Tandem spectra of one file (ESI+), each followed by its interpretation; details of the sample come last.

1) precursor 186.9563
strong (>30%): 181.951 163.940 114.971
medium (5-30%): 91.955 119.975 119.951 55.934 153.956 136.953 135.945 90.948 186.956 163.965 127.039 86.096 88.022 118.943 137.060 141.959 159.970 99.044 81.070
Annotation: Likely inorganic or metal-containing ion. (p = 0.80). Retention time: 1.7 min.

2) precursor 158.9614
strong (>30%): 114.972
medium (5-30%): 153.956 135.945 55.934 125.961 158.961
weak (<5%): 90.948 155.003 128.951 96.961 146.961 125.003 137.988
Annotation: Likely inorganic or metal-containing ion. (p = 0.80). Retention time: 1.6 min.

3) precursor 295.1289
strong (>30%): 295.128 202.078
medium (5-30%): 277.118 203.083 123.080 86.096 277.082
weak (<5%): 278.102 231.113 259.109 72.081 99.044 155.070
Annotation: Best ion formula, uncertain: C14H19N2O5+. This spectrum alone may not be enough to confirm it. Retention time: 1.7 min.

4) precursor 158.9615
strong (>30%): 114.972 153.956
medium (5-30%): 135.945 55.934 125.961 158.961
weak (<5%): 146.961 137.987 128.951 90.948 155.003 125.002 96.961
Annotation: Likely inorganic or metal-containing ion. (p = 0.80). Retention time: 1.7 min.

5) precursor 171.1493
strong (>30%): 171.149 [C9H19N2O+ precursor] 89.071 [C3H9N2O+ (loss of C6H10)]
medium (5-30%): 111.044 125.060 72.044 [C3H6NO+ (loss of C6H13N)] 46.065 [C2H8N+ (loss of C7H11NO)] 139.039 83.085 [C6H11+ (loss of C3H8N2O)] 97.065 [C6H9O+ (loss of C3H10N2)] 153.054 111.080 [C7H11O+ (loss of C2H8N2)] 148.018
weak (<5%): 153.091 83.049 [C5H7O+ (loss of C4H12N2)] 125.096 [C8H13O+ (loss of CH6N2)] 143.070 55.054 [C4H7+ (loss of C5H12N2O)] 107.085 [C8H11+ (loss of CH8N2O)] 148.977 143.085 73.028 156.094
Annotation: Likely formula C9H18N2O ([M+H]+, ion C9H19N2O+). (p = 0.78). Retention time: 1.8 min.

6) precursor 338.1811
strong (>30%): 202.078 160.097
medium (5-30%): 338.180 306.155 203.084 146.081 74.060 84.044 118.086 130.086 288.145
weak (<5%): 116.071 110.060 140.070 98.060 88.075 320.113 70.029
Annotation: Likely formula C14H27NO8 ([M+H]+, ion C14H28NO8+). Retention time: 1.7 min.

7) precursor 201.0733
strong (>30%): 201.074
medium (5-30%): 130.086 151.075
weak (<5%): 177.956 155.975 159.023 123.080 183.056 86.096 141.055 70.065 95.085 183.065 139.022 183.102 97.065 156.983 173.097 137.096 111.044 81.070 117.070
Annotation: Fragments with one fitting formula: 117.070 C9H9+, 70.065 C4H8N+. Possible markers: 70.065 (proline immonium). No formula scored well. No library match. Retention time: 1.6 min.

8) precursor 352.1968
strong (>30%): 202.078 174.112 [C8H16NO3+ (loss of C7H14O5)] 352.197 [C15H30NO8+ precursor]
medium (5-30%): 98.060 [C5H8NO+] 160.097 [C7H14NO3+ (loss of C8H16O5)] 118.086 [C5H12NO2+] 142.086 [C7H12NO2+] 203.085 320.170 [C14H26NO7+ (loss of CH4O)] 74.060 [C3H8NO+] 132.102 [C6H14NO2+] 88.076 [C4H10NO+] 116.071 [C5H10NO2+] 122.027 156.102 [C8H14NO2+ (loss of C7H16O6)] 84.044 [C4H6NO+] 100.076 [C5H10NO+] 306.099
weak (<5%): 334.141 76.022 97.065 86.060
Annotation: Likely formula C15H29NO8 ([M+H]+, ion C15H30NO8+). (p = 0.75). Retention time: 1.7 min.

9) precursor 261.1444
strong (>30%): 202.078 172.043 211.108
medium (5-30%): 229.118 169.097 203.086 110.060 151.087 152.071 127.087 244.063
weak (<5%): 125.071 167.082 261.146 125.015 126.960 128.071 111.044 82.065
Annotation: The ion is C11H21N2O5+. This ion alone may not settle the call. Retention time: 1.6 min.

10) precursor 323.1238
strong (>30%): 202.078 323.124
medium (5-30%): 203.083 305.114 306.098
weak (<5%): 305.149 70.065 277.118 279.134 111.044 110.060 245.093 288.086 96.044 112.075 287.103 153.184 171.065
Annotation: Best ion formula, uncertain: C15H19N2O6+. This spectrum alone may not be enough to confirm it. Retention time: 1.7 min.

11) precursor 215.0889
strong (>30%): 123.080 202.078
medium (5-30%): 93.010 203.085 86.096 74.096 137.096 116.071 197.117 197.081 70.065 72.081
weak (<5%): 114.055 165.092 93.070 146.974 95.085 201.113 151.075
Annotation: Fragments with one fitting formula: 72.081 C4H10N+, 70.065 C4H8N+. No formula scored well. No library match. Retention time: 1.7 min.

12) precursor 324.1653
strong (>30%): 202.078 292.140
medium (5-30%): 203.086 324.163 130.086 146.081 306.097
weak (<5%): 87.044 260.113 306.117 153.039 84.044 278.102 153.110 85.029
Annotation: Neutral losses: CH4O to 292.140. Fragments with one fitting formula: 146.081 C6H12NO3+, 130.086 C6H12NO2+. No formula scored well. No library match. Retention time: 1.6 min.

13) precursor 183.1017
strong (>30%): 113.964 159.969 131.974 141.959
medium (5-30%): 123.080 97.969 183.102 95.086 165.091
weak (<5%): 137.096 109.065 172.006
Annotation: Likely inorganic or metal-containing ion. This scan alone may not settle the call. (p = 0.78). Retention time: 1.7 min.

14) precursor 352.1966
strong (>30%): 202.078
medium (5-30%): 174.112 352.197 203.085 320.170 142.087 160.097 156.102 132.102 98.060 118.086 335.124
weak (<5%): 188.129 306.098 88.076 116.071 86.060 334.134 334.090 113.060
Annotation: Likely formula C15H29NO8 ([M+H]+, ion C15H30NO8+). Much of the strong signal is not assigned to this ion. Retention time: 1.6 min.

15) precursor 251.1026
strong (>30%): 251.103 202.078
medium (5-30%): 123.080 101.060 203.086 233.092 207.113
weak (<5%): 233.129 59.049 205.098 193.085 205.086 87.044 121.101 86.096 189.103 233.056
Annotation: Best ion formula, uncertain: C12H15N2O4+. This spectrum alone may not be enough to confirm it. Retention time: 1.7 min.

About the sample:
Listed for the study as a whole: Synechococcus, environmental samples
Mass spectrometer: Orbitrap Exploris 480
Preparation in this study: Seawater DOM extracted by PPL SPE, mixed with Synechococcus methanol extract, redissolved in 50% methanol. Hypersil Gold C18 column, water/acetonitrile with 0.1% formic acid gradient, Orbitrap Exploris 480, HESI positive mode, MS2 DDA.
This injection: material: marine DOM extract only; method: Pos mode, MS2, Orbitrap Exploris 480, C18
Dataset: DOM Interlab Ring Trial LCMS - Lab 26
Repository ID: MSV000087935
